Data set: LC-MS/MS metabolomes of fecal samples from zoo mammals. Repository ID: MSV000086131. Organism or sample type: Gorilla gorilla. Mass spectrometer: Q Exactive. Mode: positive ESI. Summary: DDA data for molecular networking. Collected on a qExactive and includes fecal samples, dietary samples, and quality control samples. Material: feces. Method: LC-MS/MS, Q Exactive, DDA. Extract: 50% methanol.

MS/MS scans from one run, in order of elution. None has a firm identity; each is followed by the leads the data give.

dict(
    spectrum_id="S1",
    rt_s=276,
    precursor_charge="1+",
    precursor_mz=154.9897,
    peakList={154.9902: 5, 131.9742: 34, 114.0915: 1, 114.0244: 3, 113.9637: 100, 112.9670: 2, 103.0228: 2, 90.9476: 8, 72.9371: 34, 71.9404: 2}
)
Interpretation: Reads as inorganic or metal-containing ion.

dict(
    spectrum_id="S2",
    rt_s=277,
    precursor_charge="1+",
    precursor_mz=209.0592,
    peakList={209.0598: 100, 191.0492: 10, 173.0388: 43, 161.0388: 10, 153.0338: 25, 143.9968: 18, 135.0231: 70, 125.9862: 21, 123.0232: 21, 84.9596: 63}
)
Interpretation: Likely calcium adduct ion: CaC8H13N2O2+. This scan alone may not settle the call.

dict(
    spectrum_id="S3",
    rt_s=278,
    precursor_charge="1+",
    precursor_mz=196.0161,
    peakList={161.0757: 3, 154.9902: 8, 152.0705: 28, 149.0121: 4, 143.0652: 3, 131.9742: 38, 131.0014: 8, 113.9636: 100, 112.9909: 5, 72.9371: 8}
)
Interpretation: Likely iron adduct ion: FeC6H10N3O+.

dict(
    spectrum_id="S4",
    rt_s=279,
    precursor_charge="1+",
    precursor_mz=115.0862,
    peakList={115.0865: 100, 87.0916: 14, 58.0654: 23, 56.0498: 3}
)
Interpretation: Tentatively 1,3-Dimethyl-2-imidazolidinone, CN1CCN(C)C1=O (C5H10N2O, [M+H]+).
Ranked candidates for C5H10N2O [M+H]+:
- 1,3-Dimethyl-2-imidazolidinone, CN1CCN(C)C1=O, p=68%
- 1-methylpiperazin-2-one, CN1CCNCC1=O, p=7%
- none of these, p=25%
Annotated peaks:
- 56.0498 C3H6N+ (C2H5NO lost)
- 58.0654 C3H8N+ (C2H3NO lost)
- 87.0916 C4H11N2+ (CO lost)
- 115.0865 C5H11N2O+ precursor

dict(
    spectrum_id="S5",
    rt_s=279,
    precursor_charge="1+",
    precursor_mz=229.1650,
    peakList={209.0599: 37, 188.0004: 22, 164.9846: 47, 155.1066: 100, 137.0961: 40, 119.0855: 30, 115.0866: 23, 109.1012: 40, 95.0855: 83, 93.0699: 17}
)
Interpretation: Ion formula C10H21N4O2+; adduct and structure open. This scan alone may not settle the call.
Ranked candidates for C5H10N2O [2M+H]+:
- N-Nitrosopiperidine (NPIP), O=NN1CCCCC1, p=15%
- 1,3-Dimethyl-2-imidazolidinone, CN1CCN(C)C1=O, p=6%
- none of these, p=79%
Annotated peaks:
- 93.0699 C7H9+
- 95.0855 C7H11+
- 109.1012 C8H13+
- 115.0866 C5H11N2O+

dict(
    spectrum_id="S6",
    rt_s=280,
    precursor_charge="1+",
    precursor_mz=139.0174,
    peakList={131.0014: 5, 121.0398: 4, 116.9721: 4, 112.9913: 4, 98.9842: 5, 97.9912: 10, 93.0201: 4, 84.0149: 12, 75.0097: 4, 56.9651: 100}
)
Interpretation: Likely calcium adduct ion: CaC4H7N2O+.

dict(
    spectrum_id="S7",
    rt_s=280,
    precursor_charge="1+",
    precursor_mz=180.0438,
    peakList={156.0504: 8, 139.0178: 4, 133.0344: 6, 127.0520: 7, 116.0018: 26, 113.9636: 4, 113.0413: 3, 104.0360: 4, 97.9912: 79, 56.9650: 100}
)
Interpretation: Likely calcium adduct ion: CaC6H10N3O+.

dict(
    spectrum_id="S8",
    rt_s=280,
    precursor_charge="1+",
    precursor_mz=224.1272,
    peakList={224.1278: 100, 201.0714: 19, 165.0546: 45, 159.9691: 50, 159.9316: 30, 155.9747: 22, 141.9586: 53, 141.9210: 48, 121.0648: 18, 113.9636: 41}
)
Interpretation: Best ion formula, uncertain: C12H18NO3+. The call may need more than this one scan. Much of the strong signal is not assigned to this ion.

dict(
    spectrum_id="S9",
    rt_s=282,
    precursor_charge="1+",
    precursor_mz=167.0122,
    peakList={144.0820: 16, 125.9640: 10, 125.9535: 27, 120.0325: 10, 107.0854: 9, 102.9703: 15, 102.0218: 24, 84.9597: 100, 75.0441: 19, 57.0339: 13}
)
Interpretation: Likely calcium adduct ion: CaC5H7N2O2+.

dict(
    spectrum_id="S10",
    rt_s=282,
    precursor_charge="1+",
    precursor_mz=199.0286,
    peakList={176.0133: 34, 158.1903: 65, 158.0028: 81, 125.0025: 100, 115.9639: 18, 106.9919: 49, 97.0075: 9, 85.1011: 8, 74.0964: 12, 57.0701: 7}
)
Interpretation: Small ions: 57.0701 C4H9+.

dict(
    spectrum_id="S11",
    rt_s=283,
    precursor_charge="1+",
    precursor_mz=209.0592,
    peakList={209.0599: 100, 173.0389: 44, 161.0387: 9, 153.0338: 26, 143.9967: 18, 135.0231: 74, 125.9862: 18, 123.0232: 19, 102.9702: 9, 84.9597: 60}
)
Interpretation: Likely calcium adduct ion: CaC8H13N2O2+. This scan alone may not settle the call.

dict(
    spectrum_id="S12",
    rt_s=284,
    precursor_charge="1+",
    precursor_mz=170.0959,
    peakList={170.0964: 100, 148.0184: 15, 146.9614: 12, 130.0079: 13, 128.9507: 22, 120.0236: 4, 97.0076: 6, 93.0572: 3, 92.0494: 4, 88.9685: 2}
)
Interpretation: Best ion formula, uncertain: C12H12N+.

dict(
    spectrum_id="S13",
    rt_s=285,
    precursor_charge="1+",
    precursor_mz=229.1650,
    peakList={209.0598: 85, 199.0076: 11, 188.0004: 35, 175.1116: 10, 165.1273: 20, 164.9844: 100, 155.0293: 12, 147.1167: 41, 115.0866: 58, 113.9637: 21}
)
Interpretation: Ion formula C10H21N4O2+; adduct and structure open. This scan alone may not settle the call. Much of the strong signal is not assigned to this ion.

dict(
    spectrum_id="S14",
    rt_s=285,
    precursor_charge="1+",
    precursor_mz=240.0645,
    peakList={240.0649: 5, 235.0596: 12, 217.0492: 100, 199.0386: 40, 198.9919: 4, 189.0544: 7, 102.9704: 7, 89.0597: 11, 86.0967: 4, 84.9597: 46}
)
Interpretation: Likely calcium adduct ion: CaC8H14N3O3+.

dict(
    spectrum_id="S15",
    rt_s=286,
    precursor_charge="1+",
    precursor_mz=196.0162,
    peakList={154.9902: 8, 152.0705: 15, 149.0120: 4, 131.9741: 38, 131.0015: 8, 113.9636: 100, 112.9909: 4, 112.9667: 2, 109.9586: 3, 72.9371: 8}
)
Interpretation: Likely iron adduct ion: FeC6H10N3O+.

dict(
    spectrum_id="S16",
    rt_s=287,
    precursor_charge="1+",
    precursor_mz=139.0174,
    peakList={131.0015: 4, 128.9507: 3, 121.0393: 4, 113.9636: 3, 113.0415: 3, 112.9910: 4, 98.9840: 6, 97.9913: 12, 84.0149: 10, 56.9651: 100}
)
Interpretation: Likely calcium adduct ion: CaC4H7N2O+.

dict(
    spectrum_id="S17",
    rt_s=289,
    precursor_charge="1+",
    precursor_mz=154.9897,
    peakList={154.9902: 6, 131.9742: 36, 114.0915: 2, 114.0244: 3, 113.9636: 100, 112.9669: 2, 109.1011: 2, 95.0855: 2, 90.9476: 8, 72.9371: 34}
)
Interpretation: Reads as inorganic or metal-containing ion.

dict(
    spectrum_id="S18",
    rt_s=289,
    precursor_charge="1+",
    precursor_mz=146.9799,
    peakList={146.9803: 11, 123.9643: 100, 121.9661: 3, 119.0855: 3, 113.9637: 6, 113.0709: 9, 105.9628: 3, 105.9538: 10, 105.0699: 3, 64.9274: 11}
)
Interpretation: Reads as inorganic or metal-containing ion.

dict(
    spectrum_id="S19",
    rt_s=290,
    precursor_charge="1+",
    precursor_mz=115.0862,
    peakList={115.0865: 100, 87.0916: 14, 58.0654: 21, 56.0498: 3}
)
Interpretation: Tentatively 1,3-Dimethyl-2-imidazolidinone, CN1CCN(C)C1=O (C5H10N2O, [M+H]+).
Ranked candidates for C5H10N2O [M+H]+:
- 1,3-Dimethyl-2-imidazolidinone, CN1CCN(C)C1=O, p=68%
- 1-methylpiperazin-2-one, CN1CCNCC1=O, p=7%
- none of these, p=25%
Annotated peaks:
- 56.0498 C3H6N+ (C2H5NO lost)
- 58.0654 C3H8N+ (C2H3NO lost)
- 87.0916 C4H11N2+ (CO lost)
- 115.0865 C5H11N2O+ precursor

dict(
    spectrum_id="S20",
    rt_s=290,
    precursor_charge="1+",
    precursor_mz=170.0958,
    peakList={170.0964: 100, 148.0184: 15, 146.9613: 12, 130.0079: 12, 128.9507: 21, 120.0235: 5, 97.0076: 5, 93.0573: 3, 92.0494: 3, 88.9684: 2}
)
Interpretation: Best ion formula, uncertain: C12H12N+. May be an in-source fragment.

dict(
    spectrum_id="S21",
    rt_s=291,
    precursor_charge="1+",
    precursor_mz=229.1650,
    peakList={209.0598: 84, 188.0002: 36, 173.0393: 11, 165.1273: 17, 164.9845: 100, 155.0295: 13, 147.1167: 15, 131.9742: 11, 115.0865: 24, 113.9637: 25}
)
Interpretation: Ion formula C10H21N4O2+; adduct and structure open. This scan alone may not settle the call. Much of the strong signal is not assigned to this ion.

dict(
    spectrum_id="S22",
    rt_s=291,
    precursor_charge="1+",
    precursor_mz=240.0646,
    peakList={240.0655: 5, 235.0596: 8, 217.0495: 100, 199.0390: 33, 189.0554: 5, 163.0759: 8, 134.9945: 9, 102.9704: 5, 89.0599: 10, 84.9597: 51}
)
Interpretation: Likely calcium adduct ion: CaC8H14N3O3+.

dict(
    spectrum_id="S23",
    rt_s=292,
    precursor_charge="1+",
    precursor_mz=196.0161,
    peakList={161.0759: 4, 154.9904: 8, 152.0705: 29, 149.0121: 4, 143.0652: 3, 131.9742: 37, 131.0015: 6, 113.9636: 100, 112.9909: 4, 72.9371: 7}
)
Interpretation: Likely iron adduct ion: FeC6H10N3O+.

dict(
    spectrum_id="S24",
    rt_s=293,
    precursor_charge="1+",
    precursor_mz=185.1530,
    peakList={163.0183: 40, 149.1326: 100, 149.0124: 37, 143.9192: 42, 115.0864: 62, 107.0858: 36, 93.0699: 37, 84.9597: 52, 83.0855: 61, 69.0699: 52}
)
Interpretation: [M+H]+ of C11H20O2; a weak lead is delta-Undecalactone, CCCCCCC1CCCC(=O)O1 or something close to it.
Ranked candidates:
- delta-Undecalactone, CCCCCCC1CCCC(=O)O1 as [M+H]+, p=28%
- 11-hydroxyundecanoic acid, O=C(O)CCCCCCCCCCO as [M+H-H2O]+, p=6%
- CCCCCCC1(C)CCC(=O)O1 as [M+H]+, p=3%
- none of these, p=63%
Annotated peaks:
- 69.0699 C5H9+
- 83.0855 C6H11+
- 93.0699 C7H9+ (C4H12O2 lost)
- 107.0858 C8H11+ (C3H10O2 lost)
- 149.1326 C11H17+ (2 H2O lost)

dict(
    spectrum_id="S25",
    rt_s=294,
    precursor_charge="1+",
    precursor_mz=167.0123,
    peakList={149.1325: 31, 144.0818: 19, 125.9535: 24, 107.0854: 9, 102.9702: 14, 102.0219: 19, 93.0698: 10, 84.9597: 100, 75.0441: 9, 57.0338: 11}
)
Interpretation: Reads as inorganic or metal-containing ion. This scan alone may not settle the call.

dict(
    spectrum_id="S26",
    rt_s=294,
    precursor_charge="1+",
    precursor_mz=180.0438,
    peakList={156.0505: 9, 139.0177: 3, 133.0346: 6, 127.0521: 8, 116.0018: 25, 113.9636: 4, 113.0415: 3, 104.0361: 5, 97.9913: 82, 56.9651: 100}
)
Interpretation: Likely calcium adduct ion: CaC6H10N3O+.

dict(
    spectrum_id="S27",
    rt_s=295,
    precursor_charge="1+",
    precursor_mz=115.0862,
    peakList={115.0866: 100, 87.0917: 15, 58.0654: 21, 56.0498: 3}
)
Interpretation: Tentatively 1,3-Dimethyl-2-imidazolidinone, CN1CCN(C)C1=O (C5H10N2O, [M+H]+).
Ranked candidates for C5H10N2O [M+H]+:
- 1,3-Dimethyl-2-imidazolidinone, CN1CCN(C)C1=O, p=68%
- 1-methylpiperazin-2-one, CN1CCNCC1=O, p=7%
- none of these, p=25%
Annotated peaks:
- 56.0498 C3H6N+ (C2H5NO lost)
- 58.0654 C3H8N+ (C2H3NO lost)
- 87.0917 C4H11N2+ (CO lost)
- 115.0866 C5H11N2O+ precursor

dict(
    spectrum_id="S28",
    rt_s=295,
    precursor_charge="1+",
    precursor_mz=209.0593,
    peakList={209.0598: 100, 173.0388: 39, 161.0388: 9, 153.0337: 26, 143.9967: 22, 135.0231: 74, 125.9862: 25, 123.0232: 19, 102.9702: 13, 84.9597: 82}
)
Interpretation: Likely calcium adduct ion: CaC8H13N2O2+. This scan alone may not settle the call.

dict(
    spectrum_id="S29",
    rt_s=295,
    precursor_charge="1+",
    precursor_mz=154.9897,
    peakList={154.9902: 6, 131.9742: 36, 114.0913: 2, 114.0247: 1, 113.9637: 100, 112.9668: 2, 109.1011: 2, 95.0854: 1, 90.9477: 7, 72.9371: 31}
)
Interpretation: Reads as inorganic or metal-containing ion.

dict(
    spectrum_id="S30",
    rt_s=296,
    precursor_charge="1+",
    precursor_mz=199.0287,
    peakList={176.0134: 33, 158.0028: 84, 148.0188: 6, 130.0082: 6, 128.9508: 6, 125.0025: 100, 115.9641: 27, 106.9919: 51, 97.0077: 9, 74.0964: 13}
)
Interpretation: Reads as inorganic or metal-containing ion. This scan alone may not settle the call.
